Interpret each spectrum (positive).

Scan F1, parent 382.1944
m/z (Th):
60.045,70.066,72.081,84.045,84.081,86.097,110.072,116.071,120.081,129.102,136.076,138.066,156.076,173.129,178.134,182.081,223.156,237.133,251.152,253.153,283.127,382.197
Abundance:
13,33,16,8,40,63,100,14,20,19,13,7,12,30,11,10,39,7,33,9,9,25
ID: [M+H]+ of C18H27N3O6; a weak lead is Ile-Ser-Tyr, CCC(C)C(N)C(=O)NC(CO)C(=O)NC(Cc1ccc(O)cc1)C(=O)O or something close to it. Likely class: Polypeptides. Estimated probability 0.52. Eluted at 2.1 min.
Possible structures for C18H27N3O6 [M+H]+ (probability): Ile-Ser-Tyr, CCC(C)C(N)C(=O)NC(CO)C(=O)NC(Cc1ccc(O)cc1)C(=O)O, p=0.14; Leu-Ser-Tyr, CC(C)CC(N)C(=O)NC(CO)C(=O)NC(Cc1ccc(O)cc1)C(=O)O, p=0.04; something else, p=0.82

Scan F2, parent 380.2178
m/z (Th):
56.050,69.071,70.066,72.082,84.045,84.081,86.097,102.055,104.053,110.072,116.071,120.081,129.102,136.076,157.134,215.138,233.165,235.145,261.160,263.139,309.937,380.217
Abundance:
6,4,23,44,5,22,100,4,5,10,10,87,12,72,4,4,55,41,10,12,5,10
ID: [M+H]+ of C19H29N3O5; a weak lead is Tyr-Val-Val, CC(C)C(NC(=O)C(NC(=O)C(N)Cc1ccc(O)cc1)C(C)C)C(=O)O or something close to it. Estimated probability 0.52. Eluted at 2.2 min.
Possible structures for C19H29N3O5 [M+H]+ (probability): Tyr-Val-Val, CC(C)C(NC(=O)C(NC(=O)C(N)Cc1ccc(O)cc1)C(C)C)C(=O)O, p=0.35; something else, p=0.65

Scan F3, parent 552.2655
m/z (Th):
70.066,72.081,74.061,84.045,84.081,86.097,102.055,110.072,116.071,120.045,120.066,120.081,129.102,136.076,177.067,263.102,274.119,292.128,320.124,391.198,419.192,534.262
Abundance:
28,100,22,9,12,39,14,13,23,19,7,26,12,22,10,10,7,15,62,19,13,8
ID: Low-mass fragments fit 136.076 C8H10NO+, 120.081 C8H10N+, 116.071 C5H10NO2+, 102.055 C4H8NO2+, 86.097 C5H12N+, 74.061 C3H8NO+, 72.081 C4H10N+, 70.066 C4H8N+. Eluted at 2.4 min.

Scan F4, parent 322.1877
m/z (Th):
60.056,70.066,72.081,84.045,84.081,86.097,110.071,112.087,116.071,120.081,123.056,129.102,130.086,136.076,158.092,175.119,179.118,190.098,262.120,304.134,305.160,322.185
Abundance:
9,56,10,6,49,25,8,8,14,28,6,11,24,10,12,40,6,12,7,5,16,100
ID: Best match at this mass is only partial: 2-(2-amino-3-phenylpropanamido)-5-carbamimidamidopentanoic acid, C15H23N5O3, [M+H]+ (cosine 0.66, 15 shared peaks). Formula candidates: C15H24N5O3+ (100% of fragment height). Top candidate: [M+H]+ of C15H23N5O3. Low-mass fragments fit 158.092 C6H12N3O2+, 130.086 C6H12NO2+, 129.102 C6H13N2O+, 120.081 C8H10N+, 116.071 C5H10NO2+, 86.097 C5H12N+, 84.081 C5H10N+, 70.066 C4H8N+. Eluted at 0.5 min.

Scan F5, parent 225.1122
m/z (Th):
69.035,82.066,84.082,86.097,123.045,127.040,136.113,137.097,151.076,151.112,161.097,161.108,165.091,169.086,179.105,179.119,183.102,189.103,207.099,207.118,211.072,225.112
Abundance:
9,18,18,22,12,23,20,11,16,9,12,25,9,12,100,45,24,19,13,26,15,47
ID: Losses from the precursor: C2H2O to 183.102, CH2O2 + H2O to 161.097. Low-mass fragments fit 169.086 C9H13O3+, 161.108 C10H13N2+, 151.112 C10H15O+, 151.076 C9H11O2+, 137.097 C9H13O+, 127.040 C6H7O3+, 123.045 C7H7O2+. Eluted at 2.0 min.

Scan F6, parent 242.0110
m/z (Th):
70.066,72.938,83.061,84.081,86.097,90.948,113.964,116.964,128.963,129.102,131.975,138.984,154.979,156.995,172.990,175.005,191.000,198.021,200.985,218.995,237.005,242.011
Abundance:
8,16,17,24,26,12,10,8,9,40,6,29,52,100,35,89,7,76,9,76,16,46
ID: Reads as iron adduct ion (FeC8H12NO4+). Estimated probability 0.77. Eluted at 0.7 min.

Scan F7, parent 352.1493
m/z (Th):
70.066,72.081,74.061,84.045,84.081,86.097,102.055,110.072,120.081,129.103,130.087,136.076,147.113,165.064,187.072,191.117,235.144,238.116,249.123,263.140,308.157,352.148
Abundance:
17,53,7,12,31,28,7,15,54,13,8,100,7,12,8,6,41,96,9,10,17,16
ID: Ion C14H23N3NaO6+, likely [M+Na]+ of C14H23N3O6; structure open. Estimated probability 0.78. Eluted at 0.6 min.

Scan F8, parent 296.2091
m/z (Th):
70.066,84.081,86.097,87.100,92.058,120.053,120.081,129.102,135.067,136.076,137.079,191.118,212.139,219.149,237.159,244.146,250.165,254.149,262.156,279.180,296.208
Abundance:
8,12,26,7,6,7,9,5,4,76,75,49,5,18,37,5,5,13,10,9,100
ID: Low-mass fragments fit 120.081 C8H10N+, 86.097 C5H12N+, 84.081 C5H10N+, 70.066 C4H8N+. Eluted at 1.2 min.

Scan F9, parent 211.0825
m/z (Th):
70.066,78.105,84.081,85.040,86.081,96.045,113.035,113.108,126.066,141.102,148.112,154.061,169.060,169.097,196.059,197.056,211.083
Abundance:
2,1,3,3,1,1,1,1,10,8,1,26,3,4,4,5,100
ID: [M+H]+ of C8H10N4O3, probably 1,3,7-trimethyluric acid, Cn1c(=O)c2c(nc(O)n2C)n(C)c1=O. Estimated probability 0.72. Eluted at 1.1 min.
Possible structures for C8H10N4O3 [M+H]+ (probability): 1,3,7-trimethyluric acid, Cn1c(=O)c2c(nc(O)n2C)n(C)c1=O, p=0.72; 1,3,9-trimethyluric acid, Cn1c(=O)c2[nH]c(=O)n(C)c2n(C)c1=O, p=0.06; 1,7,9-trimethyl-3H-purine-2,6,8-trione, Cn1c(=O)[nH]c2c(c1=O)n(C)c(=O)n2C, p=0.06; something else, p=0.16

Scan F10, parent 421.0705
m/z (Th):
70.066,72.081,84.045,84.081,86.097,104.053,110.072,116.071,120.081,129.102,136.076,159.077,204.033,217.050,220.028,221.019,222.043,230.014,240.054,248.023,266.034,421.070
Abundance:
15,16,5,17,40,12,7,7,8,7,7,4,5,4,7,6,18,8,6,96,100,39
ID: Formula candidates: C18H17N2O8S+ (93% of fragment height). Low-mass fragments fit 136.076 C8H10NO+, 129.102 C6H13N2O+, 120.081 C8H10N+, 116.071 C5H10NO2+, 86.097 C5H12N+, 84.081 C5H10N+, 72.081 C4H10N+, 70.066 C4H8N+. Eluted at 2.3 min.

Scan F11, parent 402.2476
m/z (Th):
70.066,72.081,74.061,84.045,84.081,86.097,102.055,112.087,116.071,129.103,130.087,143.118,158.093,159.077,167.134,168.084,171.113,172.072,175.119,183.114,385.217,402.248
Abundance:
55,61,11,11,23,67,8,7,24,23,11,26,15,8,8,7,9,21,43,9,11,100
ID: [M+H]+ of C16H31N7O5; a weak lead is asparagylisoleucylarginine, CCC(C)C(NC(=O)C(N)CC(N)=O)C(=O)NC(CCCN=C(N)N)C(=O)O or something close to it. Likely class: Polypeptides. Estimated probability 0.51. Eluted at 2.0 min.

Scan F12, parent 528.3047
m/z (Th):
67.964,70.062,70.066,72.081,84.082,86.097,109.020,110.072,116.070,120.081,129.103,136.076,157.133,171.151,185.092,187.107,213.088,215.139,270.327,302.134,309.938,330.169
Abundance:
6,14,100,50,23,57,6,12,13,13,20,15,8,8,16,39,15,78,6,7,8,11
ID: Low-mass fragments fit 136.076 C8H10NO+, 129.103 C6H13N2O+, 120.081 C8H10N+, 116.070 C5H10NO2+, 86.097 C5H12N+, 84.082 C5H10N+, 72.081 C4H10N+, 70.066 C4H8N+. Eluted at 2.3 min.

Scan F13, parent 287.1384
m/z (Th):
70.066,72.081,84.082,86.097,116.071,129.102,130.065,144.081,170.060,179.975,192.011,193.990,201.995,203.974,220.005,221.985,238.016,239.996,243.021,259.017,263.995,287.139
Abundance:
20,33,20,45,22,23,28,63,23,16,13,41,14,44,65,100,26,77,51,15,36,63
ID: Tentative composition C16H19N2O3+. Some main peaks are unassigned, so the spectrum may be mixed. Eluted at 2.2 min.

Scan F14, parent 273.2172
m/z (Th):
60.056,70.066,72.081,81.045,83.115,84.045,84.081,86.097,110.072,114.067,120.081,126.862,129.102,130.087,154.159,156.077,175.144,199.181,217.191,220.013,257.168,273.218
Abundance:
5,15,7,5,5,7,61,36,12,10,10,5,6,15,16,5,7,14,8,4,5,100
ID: Fragments: 86.097 C5H12N+, 84.081 C5H10N+. Ion C14H29N2O3+, likely [M+H]+ of C14H28N2O3; structure open. Likely class: Carboxylic acids and derivatives. Estimated probability 0.89. Eluted at 2.0 min.

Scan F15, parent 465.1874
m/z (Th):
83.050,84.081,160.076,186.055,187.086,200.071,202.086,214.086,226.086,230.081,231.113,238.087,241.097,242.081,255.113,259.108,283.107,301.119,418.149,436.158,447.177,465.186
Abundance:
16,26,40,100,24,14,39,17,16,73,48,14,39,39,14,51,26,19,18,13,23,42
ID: Formula candidates: C22H29N2O9+ (100% of fragment height). Losses from the precursor: H2O to 447.177. Low-mass fragments fit 84.081 C5H10N+, 83.050 C5H7O+. Eluted at 0.4 min.

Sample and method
Source: Homo sapiens
Instrument: Q Exactive
Run details: clinical group: rheumatoid arthritis; extract: methanol-water (1:1); method: C18 reverse phase, ESI positive, Q Exactive; material: feces; time: visit T3; treatment: anti-inflammatory diet
Study: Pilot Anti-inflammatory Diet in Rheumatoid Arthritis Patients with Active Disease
